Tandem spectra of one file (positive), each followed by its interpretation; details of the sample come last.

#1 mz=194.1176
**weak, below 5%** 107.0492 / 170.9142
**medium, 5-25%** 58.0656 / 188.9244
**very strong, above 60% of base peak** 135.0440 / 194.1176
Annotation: Tentatively (4-carboxyphenyl)methyl-trimethylazanium, C[N+](C)(C)Cc1ccc(C(=O)O)cc1 (C11H16NO2, [M]+). Estimated probability 0.57. RT 143 s.
Peak assignments: 194.1176 C11H16NO2+ precursor; 135.0440 C8H7O2+ (loss of C3H9N); 58.0656 C3H8N+ (loss of C8H8O2)
Chance of each structure for C11H16NO2 [M]+: (4-carboxyphenyl)methyl-trimethylazanium, C[N+](C)(C)Cc1ccc(C(=O)O)cc1 0.57; (3-carboxyphenyl)methyl-trimethylazanium, C[N+](C)(C)Cc1cccc(C(=O)O)c1 0.06; none of these 0.37

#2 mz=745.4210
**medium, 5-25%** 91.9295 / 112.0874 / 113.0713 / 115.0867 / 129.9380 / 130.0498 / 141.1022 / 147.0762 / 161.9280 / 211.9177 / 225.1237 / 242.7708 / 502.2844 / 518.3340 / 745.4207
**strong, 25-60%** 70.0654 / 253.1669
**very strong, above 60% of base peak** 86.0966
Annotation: Ion formula probably C31H57N10O11+. Estimated probability 0.57. RT 143 s.
Peak assignments: 745.4207 C31H57N10O11+ precursor; 502.2844 C17H40N7O10+; 253.1669 C12H21N4O2+; 225.1237 C11H17N2O3+; 147.0762 C5H11N2O3+; 141.1022 C7H13N2O+; 130.0498 C5H8NO3+; 115.0867 C5H11N2O+; 113.0713 C5H9N2O+; 112.0874 C5H10N3+; 86.0966 C5H12N+; 70.0654 C4H8N+

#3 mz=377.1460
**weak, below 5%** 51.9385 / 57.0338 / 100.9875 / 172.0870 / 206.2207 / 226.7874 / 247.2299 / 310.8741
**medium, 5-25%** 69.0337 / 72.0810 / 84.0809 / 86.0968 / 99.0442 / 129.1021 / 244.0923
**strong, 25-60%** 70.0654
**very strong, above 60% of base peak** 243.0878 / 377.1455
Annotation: Tentatively Riboflavin, Cc1cc2nc3c(=O)[nH]c(=O)nc-3n(CC(O)C(O)C(O)CO)c2cc1C (C17H20N4O6, [M+H]+). Likely class: Pteridines and derivatives. This scan alone may not settle the call. Estimated probability 0.65. RT 145 s.
Peak assignments: 377.1455 C17H21N4O6+ precursor; 243.0878 C12H11N4O2+ (loss of C5H10O4); 172.0870 C10H10N3+; 129.1021 C6H13N2O+; 99.0442 C5H7O2+; 86.0968 C5H12N+; 84.0809 C5H10N+; 72.0810 C4H10N+; 70.0654 C4H8N+; 69.0337 C4H5O+
Chance of each structure for C17H20N4O6 [M+H]+: Riboflavin, Cc1cc2nc3c(=O)[nH]c(=O)nc-3n(CC(O)C(O)C(O)CO)c2cc1C 0.65; Cc1cc2nc3[nH]c(=O)n(CC(O)C(O)C(O)CO)c(=O)c3nc2cc1C 0.08; Cc1cc2nc(-c3nnco3)c(=O)n(CC(O)C(O)C(O)CO)c2cc1C 0.06; Cc1cccc2c1nc1c(=O)n(C)c(=O)nc-1n2CC(O)C(O)C(O)CO 0.03; none of these 0.18

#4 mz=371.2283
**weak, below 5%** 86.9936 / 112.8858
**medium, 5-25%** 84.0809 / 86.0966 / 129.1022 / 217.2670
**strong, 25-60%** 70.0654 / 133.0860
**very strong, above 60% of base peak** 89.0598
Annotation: Tentative formulas, best first: C17H31N4O5+ (score 0.64, explains 84%). Top candidate: [M+H]+ of C17H30N4O5. If C17H31N4O5+: main product ions: 129.1022 C6H13N2O+, 86.0966 C5H12N+, 84.0809 C5H10N+, 70.0654 C4H8N+. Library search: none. RT 146 s.

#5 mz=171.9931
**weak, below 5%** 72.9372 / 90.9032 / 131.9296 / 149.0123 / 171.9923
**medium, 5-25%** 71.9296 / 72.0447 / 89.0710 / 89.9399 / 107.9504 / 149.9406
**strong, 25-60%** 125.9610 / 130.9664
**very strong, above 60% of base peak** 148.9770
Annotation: Reads as inorganic or metal-containing ion. Estimated probability 0.80. RT 151 s.

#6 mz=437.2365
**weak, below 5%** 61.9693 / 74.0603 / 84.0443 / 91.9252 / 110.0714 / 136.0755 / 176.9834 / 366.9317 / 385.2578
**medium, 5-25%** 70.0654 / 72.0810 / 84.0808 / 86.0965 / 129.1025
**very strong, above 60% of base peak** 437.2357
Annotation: Fragments with one fitting formula: 136.0755 C8H10NO+, 129.1025 C6H13N2O+, 110.0714 C5H8N3+, 86.0965 C5H12N+, 84.0808 C5H10N+, 84.0443 C4H6NO+, 74.0603 C3H8NO+, 72.0810 C4H10N+, 70.0654 C4H8N+. Commonly read as 110.0714 (histidine immonium), 86.0965 (leucine or isoleucine immonium), 84.0808 (lysine or pipecolate immonium), though other structures fit. Tentative formulas, best first: C25H33N4OS+ (score 0.41, explains 81%). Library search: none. RT 154 s.

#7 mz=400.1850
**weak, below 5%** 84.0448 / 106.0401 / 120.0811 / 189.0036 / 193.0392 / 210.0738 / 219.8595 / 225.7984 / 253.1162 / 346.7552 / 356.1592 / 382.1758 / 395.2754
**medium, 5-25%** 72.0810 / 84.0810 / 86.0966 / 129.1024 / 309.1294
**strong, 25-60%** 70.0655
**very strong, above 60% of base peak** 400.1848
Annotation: Ion formula probably C19H27N3NaO5+. This scan alone may not settle the call. Estimated probability 0.70. RT 155 s.
Peak assignments: 400.1848 C19H27N3NaO5+ precursor; 309.1294 C12H20N3NaO5+•; 253.1162 C10H18N2NaO4+ (loss of C9H9NO); 210.0738 C8H13NNaO4+ (loss of C11H14N2O); 129.1024 C6H13N2O+; 120.0811 C8H10N+; 106.0401 C5H4N3+; 86.0966 C5H12N+; 84.0810 C5H10N+; 84.0448 C4H6NO+; 72.0810 C4H10N+; 70.0655 C4H8N+

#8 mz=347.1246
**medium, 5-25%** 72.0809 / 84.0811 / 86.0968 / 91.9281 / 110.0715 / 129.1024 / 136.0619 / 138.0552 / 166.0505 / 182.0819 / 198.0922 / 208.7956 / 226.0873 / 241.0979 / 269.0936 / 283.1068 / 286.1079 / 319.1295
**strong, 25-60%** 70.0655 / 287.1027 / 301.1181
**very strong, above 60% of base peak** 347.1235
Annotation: Ion formula probably C17H19N2O6+. This scan alone may not settle the call. Estimated probability 0.83. RT 156 s.
Peak assignments: 347.1235 C17H19N2O6+ precursor; 319.1295 C16H19N2O5+ (loss of CO); 301.1181 C16H17N2O4+ (loss of CH2O2); 287.1027 C15H15N2O4+ (loss of C2H4O2); 286.1079 C16H16NO4+ (loss of CH3NO2); 283.1068 C16H15N2O3+ (loss of CH2O2 + H2O); 241.0979 C14H13N2O2+ (loss of C3H6O4); 226.0873 C14H12NO2+ (loss of C3H7NO4); 198.0922 C13H12NO+ (loss of C4H7NO5); 182.0819 C9H12NO3+ (loss of C8H7NO3); 166.0505 C8H8NO3+ (loss of C9H11NO3); 138.0552 C7H8NO2+; 129.1024 C6H13N2O+; 86.0968 C5H12N+; 84.0811 C5H10N+; 72.0809 C4H10N+; 70.0655 C4H8N+

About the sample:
Organism or sample type: Mus musculus
Mass spectrometer: Q Exactive
This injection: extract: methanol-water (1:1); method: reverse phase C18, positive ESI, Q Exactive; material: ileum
Data set: ABX 3D Mouse Plates 1-16
